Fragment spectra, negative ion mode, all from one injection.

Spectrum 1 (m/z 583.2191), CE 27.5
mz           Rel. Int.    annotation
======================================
61.9884      82
121.0296     72           C7H5O2-
122.0376     142          C7H6O2-•
125.0246     121          C6H5O3-
149.0246     204          C8H5O3-
150.0324     930          C8H6O3-•
151.0040     59
165.0558     1000         C9H9O3-
169.0143     191          C7H5O5-
180.0429     65
195.0664     629          C10H11O4-
301.0352     120          C15H9O7-
327.0872     69           C18H15O6-
339.0879     100          C19H15O6-
342.1111     39
357.1346     204          C20H21O6-
369.1343     200          C21H21O6-
421.1874     41           C22H29O8-
Interpretation: Tentatively buddlenol B, COc1cc(C(O)C(CO)Oc2c(OC)cc(C3Oc4c(OC)cc(C=CCO)cc4C3CO)cc2OC)ccc1O or a related isomer (C31H36O11, [M-H]-). (p = 0.51).
Ranked candidates for C31H36O11 [M-H]-: buddlenol B, COc1cc(C(O)C(CO)Oc2c(OC)cc(C3Oc4c(OC)cc(C=CCO)cc4C3CO)cc2OC)ccc1O 35% | Ficusesquilignan A, COc1cc(C(O)C(CO)Oc2ccc(C3OCC4C(c5cc(OC)c(O)c(OC)c5)OCC34)cc2OC)ccc1O 3% | something else 62%

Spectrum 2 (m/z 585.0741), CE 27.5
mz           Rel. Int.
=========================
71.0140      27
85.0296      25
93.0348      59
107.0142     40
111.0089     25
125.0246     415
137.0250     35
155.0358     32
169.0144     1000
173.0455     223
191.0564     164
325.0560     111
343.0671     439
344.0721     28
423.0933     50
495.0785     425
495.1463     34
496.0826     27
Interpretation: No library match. No formula scored well. Fragments with one fitting formula: 125.0246 C6H5O3-, 93.0348 C6H5O-.

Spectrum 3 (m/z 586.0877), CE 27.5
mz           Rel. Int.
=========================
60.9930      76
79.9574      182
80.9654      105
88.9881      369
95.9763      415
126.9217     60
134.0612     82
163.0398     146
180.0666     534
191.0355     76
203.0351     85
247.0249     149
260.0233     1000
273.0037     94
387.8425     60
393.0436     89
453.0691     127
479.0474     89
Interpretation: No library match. Candidate ion formulas, none certain: C23H24NO15S-, score 0.16.

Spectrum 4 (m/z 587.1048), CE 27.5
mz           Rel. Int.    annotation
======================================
69.0632      176
125.0247     534          C6H5O3-
161.0250     230          C9H5O3-
169.0146     1000         C7H5O5-
189.0195     281
191.0352     231          C10H7O4-
201.0191     163
217.0138     235
245.0096     193
270.9877     192
273.0045     647
298.9835     414
301.0024     155
513.0999     199
525.1064     314
541.0988     312          C26H21O13- (CH2O2 lost)
543.1152     497          C26H23O13- (CO2 lost)
569.0940     333          C27H21O14- (H2O lost)
Interpretation: Ion formula probably C27H23O15-. (p = 0.82).

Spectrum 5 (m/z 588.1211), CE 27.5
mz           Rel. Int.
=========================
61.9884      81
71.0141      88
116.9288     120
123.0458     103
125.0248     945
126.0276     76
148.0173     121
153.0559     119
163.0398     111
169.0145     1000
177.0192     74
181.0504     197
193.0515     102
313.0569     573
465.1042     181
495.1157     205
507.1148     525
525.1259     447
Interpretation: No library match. No formula scored well. Fragments with one fitting formula: 153.0559 C8H9O3-, 125.0248 C6H5O3-, 123.0458 C7H7O2-, 71.0141 C3H3O2-.

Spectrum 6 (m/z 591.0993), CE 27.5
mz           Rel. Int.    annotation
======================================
54.0179      328
84.0546      351
88.9882      1000         C2HO4-
149.0095     747          C4H5O6-
163.0402     595          C9H7O3-
168.9097     405
271.2231     363
Interpretation: Ion formula probably C26H23O16-. (p = 0.51).

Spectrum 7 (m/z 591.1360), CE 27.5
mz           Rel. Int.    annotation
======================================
108.0219     697          C6H4O2-•
109.0302     111          C6H5O2-
125.0245     59           C6H5O3-
133.0300     22
137.0240     31
151.0397     23
152.0117     552          C7H4O4-•
153.0197     267          C7H5O4-
163.0399     21
285.0621     1000         C12H13O8-
286.0652     55
305.0714     29
456.2765     20
Interpretation: Ion formula probably C27H27O15-. (p = 0.53).

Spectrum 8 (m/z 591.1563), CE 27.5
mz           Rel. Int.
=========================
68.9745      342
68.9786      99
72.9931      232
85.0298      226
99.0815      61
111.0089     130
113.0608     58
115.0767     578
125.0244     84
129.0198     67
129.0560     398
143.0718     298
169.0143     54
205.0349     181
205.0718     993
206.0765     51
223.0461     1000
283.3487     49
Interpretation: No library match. Candidate ion formulas, none certain: C24H31O17-, score 0.82; C18H32N4O16P-, score 0.14. If right, neutral C24H32O17, [M-H]-. Assuming C24H31O17-: fragments: 223.0461 C7H11O8-, 205.0718 C8H13O6-, 205.0349 C7H9O7-, 169.0143 C7H5O5-, 143.0718 C7H11O3-, 129.0560 C6H9O3-, 129.0198 C5H5O4-, 125.0244 C6H5O3-, 115.0767 C6H11O2-, 113.0608 C6H9O2-, 111.0089 C5H3O3-, 99.0815 C6H11O-, 85.0298 C4H5O2-, 72.9931 C2HO3-.

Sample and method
Source given for the study: Persicaria chinensis
Acquired on: Q Exactive
Study: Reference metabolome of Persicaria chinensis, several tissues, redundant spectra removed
